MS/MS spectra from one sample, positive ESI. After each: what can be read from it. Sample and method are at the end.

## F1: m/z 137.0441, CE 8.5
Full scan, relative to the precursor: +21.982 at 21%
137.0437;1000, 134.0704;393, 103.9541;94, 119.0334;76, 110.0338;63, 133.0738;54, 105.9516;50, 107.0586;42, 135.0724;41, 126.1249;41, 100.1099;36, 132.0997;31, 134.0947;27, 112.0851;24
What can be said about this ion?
Ion formula probably C5H5N4O+. The call may need more than this one scan. Elutes at 3.9 min.

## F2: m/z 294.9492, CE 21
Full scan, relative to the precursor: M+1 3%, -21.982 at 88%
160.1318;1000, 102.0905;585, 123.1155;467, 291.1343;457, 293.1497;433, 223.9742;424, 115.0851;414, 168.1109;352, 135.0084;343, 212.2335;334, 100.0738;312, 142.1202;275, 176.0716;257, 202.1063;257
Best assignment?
Formula: undetermined. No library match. Elutes at 4.3 min.

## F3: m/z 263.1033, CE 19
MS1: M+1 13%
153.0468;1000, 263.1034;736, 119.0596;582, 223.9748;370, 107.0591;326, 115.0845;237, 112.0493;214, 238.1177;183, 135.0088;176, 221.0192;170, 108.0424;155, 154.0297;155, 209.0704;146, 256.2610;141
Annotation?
Fragments with one fitting formula: 119.0596 C7H7N2+, 107.0591 C6H7N2+. Formula: undetermined. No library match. Elutes at 4.4 min.

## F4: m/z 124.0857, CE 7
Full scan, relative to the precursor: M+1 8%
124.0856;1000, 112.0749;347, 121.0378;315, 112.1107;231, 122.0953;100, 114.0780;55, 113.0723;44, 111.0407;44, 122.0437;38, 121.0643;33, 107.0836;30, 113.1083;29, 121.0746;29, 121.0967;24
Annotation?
Formula: undetermined. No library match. Elutes at 4.5 min.

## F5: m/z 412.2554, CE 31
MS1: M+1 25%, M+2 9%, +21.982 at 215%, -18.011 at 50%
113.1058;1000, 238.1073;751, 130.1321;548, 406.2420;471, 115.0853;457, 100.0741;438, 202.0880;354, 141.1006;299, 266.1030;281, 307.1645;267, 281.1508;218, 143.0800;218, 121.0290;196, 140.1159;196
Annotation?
Fragments with one fitting formula: 143.0800 C6H11N2O2+, 130.1321 C6H16N3+, 115.0853 C5H11N2O+, 113.1058 C6H13N2+. Candidate ion formulas, none certain: C24H34N3O3+ 0.26. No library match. Elutes at 4.9 min.

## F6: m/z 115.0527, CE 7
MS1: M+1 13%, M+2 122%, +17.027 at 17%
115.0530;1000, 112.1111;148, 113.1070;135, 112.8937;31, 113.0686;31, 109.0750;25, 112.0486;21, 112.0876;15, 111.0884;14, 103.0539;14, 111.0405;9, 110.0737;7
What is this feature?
Ion formula probably C9H7+. May be an in-source fragment. Elutes at 4.9 min.

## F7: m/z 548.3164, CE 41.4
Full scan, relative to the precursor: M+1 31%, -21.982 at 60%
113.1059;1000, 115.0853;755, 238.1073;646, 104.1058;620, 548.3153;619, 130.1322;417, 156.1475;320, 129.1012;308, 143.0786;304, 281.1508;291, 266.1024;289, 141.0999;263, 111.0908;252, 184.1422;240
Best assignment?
Fragments with one fitting formula: 156.1475 C8H18N3+, 130.1322 C6H16N3+, 115.0853 C5H11N2O+, 113.1059 C6H13N2+, 111.0908 C6H11N2+, 104.1058 C5H14NO+. Formula: undetermined. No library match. Elutes at 5.2 min.

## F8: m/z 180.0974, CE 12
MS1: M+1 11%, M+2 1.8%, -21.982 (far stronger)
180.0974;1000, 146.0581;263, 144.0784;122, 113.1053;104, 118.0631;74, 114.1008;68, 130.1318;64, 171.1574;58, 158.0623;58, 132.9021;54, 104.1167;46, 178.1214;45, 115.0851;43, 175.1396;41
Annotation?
Composition C8H15NNaO2+; not identified further. This ion alone may not settle the call. Elutes at 5.2 min.

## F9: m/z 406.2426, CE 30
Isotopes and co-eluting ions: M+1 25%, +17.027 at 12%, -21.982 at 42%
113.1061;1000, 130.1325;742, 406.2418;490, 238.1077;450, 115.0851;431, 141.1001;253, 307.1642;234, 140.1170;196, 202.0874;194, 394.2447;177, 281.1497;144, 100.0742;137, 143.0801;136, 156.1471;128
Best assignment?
Fragments with one fitting formula: 143.0801 C6H11N2O2+, 130.1325 C6H16N3+, 115.0851 C5H11N2O+, 113.1061 C6H13N2+. Formula: undetermined. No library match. Elutes at 5.2 min.

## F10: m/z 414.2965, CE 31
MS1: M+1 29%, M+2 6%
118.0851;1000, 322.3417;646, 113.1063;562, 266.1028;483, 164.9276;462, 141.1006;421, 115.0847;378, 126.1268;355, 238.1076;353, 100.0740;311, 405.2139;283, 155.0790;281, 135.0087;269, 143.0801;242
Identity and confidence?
Fragments with one fitting formula: 143.0801 C6H11N2O2+, 126.1268 C8H16N+, 118.0851 C5H12NO2+, 115.0847 C5H11N2O+, 113.1063 C6H13N2+. Formula: undetermined. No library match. Elutes at 5.9 min.

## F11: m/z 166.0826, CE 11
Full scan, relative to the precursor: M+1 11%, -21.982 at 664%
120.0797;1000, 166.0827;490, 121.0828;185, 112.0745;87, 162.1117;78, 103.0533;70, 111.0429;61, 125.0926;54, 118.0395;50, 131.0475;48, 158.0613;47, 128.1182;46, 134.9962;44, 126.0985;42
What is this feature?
Formula: undetermined. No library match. Elutes at 6.0 min.

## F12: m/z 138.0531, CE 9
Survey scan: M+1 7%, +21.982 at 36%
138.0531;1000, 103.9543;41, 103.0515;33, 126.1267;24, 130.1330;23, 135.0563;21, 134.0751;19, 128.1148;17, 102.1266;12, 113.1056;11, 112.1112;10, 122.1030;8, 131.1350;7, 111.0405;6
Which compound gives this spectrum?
Ion formula probably C7H8NO2+. This scan alone may not settle the call. Elutes at 6.1 min.

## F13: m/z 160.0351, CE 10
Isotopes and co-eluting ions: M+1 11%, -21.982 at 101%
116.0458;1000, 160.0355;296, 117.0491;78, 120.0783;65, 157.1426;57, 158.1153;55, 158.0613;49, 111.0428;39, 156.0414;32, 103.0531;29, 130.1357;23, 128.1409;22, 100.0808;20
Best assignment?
C7H7NNaO2+; most likely C7H7NO2 as [M+Na]+. No structure assigned. This ion alone may not settle the call. Elutes at 6.1 min.
Annotated peaks: 116.0458 C6H7NNa+; 160.0355 precursor

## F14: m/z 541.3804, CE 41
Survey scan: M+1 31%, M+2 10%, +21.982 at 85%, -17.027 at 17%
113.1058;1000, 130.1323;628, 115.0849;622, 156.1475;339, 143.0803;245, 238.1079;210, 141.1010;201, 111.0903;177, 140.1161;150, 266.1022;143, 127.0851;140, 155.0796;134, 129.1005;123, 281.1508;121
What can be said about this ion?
Fragments with one fitting formula: 156.1475 C8H18N3+, 143.0803 C6H11N2O2+, 130.1323 C6H16N3+, 115.0849 C5H11N2O+, 113.1058 C6H13N2+, 111.0903 C6H11N2+. Formula: undetermined. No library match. Elutes at 6.5 min.

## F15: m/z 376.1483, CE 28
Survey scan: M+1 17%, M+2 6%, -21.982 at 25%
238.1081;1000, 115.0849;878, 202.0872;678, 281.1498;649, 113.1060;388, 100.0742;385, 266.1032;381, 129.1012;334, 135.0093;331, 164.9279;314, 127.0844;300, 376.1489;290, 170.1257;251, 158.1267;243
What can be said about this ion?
Fragments with one fitting formula: 158.1267 C7H16N3O+, 115.0849 C5H11N2O+, 113.1060 C6H13N2+. Formula: undetermined. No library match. Elutes at 6.7 min.

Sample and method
Organism or sample type: Homo sapiens
Instrument: Agilent 6550 QTOF
Clinical group: unexplained infertility
Material: follicular fluid
Method: HILIC positive mode
Sample metadata: sample source: Follicular fluid; fertility status: UI
Data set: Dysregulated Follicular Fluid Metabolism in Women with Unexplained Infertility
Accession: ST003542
